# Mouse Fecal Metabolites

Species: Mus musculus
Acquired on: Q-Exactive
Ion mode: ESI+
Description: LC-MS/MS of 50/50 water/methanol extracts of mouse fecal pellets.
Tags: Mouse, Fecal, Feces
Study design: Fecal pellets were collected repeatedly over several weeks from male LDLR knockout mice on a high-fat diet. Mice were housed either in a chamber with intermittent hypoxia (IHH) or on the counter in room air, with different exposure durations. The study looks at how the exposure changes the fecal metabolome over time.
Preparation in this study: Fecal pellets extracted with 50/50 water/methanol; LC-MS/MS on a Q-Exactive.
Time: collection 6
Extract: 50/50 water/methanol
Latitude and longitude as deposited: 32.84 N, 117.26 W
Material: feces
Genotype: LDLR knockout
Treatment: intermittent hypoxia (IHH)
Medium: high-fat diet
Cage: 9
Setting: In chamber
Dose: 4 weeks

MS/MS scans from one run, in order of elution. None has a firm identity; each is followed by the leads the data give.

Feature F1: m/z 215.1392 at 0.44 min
55.055 (0.043) [C4H7+] 56.965 (0.062) 60.045 (0.074) [C2H6NO+] 70.065 (0.819) [C4H8N+] 72.081 (0.918) [C4H10N+]
74.060 (0.157) [C3H8NO+] 84.045 (0.105) [C4H6NO+] 84.081 (0.275) [C5H10N+] 84.960 (0.258) 86.097 (0.279) [C5H12N+]
102.970 (0.062) 104.066 (0.069) 116.071 (1.000) [C5H10NO2+ loss of C5H9NO] 129.102 (0.194) [C6H13N2O+ loss of C4H6O2] 130.050 (0.048) [C5H8NO3+ loss of C5H11N]
130.086 (0.138) [C6H12NO2+ loss of C4H7NO] 143.118 (0.043) [C7H15N2O+ loss of C3H4O2] 147.113 (0.146) [C6H15N2O2+ loss of C4H4O] 159.113 (0.072) [C7H15N2O2+ loss of C3H4O] 189.045 (0.060)
206.070 (0.077) 215.139 (0.178) [C10H19N2O3+ (precursor)]
Interpretation: C10H19N2O3+; most likely C10H18N2O3 as [M+H]+. No structure assigned. Likely class: Carboxylic acids and derivatives. A better scan would help confirm this.

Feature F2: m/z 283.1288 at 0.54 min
56.050 (0.076) [C3H6N+] 70.065 (0.355) [C4H8N+] 72.081 (0.209) [C4H10N+] 74.060 (0.737) [C3H8NO+] 84.045 (0.102) [C4H6NO+]
84.081 (0.210) [C5H10N+] 85.029 (0.076) [C4H5O2+] 86.096 (0.152) [C5H12N+] 110.071 (0.224) 120.081 (0.156) [C8H10N+]
129.102 (0.085) [C6H13N2O+] 130.088 (0.074) 136.064 (0.097) 136.078 (0.481) 137.046 (0.075)
152.057 (0.521) 153.041 (1.000) 165.055 (0.179) [C9H9O3+] 180.066 (0.161) [C9H10NO3+] 182.081 (0.424) [C9H12NO3+]
237.127 (0.088) 283.133 (0.124)
Interpretation: Composition C13H19N2O5+; not identified further. Likely class: Carboxylic acids and derivatives.

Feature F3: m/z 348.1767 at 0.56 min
70.065 (0.206) [C4H8N+] 72.081 (0.216) [C4H10N+] 74.060 (0.183) [C3H8NO+] 84.044 (0.113) [C4H6NO+] 84.081 (0.086) [C5H10N+]
86.096 (1.000) [C5H12N+] 101.071 (0.109) [C4H9N2O+] 102.055 (0.112) [C4H8NO2+] 104.053 (0.082) 118.088 (0.065)
148.061 (0.088) [C5H10NO4+] 150.091 (0.116) [C9H12NO+] 173.129 (0.330) [C8H17N2O2+] 187.144 (0.532) [C9H19N2O2+] 188.148 (0.071)
201.124 (0.279) [C9H17N2O3+] 203.103 (0.099) [C8H15N2O4+] 215.139 (0.241) [C10H19N2O3+] 217.082 (0.070) [C8H13N2O5+] 231.097 (0.081) [C9H15N2O5+]
235.093 (0.063) [C8H15N2O6+] 295.165 (0.168)
Interpretation: C14H26N3O7+; most likely C14H25N3O7 as [M+H]+. No structure assigned. A better scan would help confirm this.
Candidates for C14H25N3O7 [M+H]+, with the chance of each: Leu-Ser-Glu, CC(C)CC(N)C(=O)NC(CO)C(=O)NC(CCC(=O)O)C(=O)O, p=12% | other, p=88%

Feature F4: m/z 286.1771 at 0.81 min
70.065 (0.722) [C4H8N+] 72.081 (0.848) [C4H10N+] 74.061 (0.086) [C3H8NO+] 84.045 (0.089) [C4H6NO+] 84.081 (0.265) [C5H10N+]
86.096 (1.000) [C5H12N+] 105.035 (0.152) [C7H5O+] 110.071 (0.105) [C5H8N3+] 116.071 (0.232) [C5H10NO2+] 120.046 (0.143)
129.102 (0.156) [C6H13N2O+] 130.088 (0.093) 143.120 (0.253) 147.115 (0.097) 162.055 (0.476)
173.095 (0.528) [C10H11N3+•] 175.119 (0.192) 185.165 (0.282) [C10H21N2O+] 189.127 (0.099) 206.121 (0.100)
213.164 (0.097) 270.083 (0.084)
Interpretation: Best ion formula, uncertain: C13H24N3O4+. A better scan would help confirm this.
Candidates for C13H23N3O4 [M+H]+, with the chance of each: Gly-Ile-Pro, CCC(C)C(NC(=O)CN)C(=O)N1CCCC1C(=O)O, p=25% | other, p=75%

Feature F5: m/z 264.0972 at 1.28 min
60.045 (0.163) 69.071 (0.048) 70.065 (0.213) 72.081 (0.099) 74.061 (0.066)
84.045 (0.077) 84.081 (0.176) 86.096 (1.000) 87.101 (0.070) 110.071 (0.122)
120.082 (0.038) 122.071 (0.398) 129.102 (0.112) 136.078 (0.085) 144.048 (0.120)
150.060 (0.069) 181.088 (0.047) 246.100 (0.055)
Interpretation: Best ion formula, uncertain: C12H14N3O4+.

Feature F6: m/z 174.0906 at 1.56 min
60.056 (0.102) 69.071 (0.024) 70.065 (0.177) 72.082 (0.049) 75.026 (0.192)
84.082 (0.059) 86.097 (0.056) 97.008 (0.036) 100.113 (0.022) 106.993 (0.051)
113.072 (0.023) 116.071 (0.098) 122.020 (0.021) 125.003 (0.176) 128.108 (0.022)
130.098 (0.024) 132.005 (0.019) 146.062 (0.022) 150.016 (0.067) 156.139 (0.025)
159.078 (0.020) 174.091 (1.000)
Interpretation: Best ion formula, uncertain: C11H12NO+. The call may need more than this one scan.

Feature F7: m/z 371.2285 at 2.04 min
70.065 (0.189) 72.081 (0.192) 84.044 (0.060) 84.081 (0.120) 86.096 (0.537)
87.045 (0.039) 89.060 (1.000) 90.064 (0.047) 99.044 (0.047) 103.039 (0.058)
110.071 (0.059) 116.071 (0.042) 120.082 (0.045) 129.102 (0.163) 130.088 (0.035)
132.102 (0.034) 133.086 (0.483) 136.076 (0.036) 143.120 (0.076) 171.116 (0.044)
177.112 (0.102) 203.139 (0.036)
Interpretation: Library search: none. Formula candidates: C17H31N4O5+, score 0.13. Small ions: 103.039 C4H7O3+, 89.060 C4H9O2+, 86.096 C5H12N+, 84.081 C5H10N+, 84.044 C4H6NO+, 72.081 C4H10N+, 70.065 C4H8N+. Often a marker: 89.060 (polyethylene glycol unit), 86.096 (leucine or isoleucine immonium), 70.065 (proline immonium); isomers are possible.

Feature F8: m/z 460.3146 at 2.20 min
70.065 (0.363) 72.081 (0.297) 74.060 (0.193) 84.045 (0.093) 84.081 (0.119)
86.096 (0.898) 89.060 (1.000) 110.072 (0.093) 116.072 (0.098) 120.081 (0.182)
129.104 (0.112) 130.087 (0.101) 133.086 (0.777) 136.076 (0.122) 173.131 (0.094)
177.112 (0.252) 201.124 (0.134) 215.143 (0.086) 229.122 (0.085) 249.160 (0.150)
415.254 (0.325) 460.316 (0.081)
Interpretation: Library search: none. Formula: undetermined. Small ions: 120.081 C8H10N+, 89.060 C4H9O2+, 86.096 C5H12N+, 84.081 C5H10N+, 84.045 C4H6NO+, 74.060 C3H8NO+, 72.081 C4H10N+, 70.065 C4H8N+. Often a marker: 120.081 (phenylalanine immonium), 89.060 (polyethylene glycol unit), 86.096 (leucine or isoleucine immonium); isomers are possible.
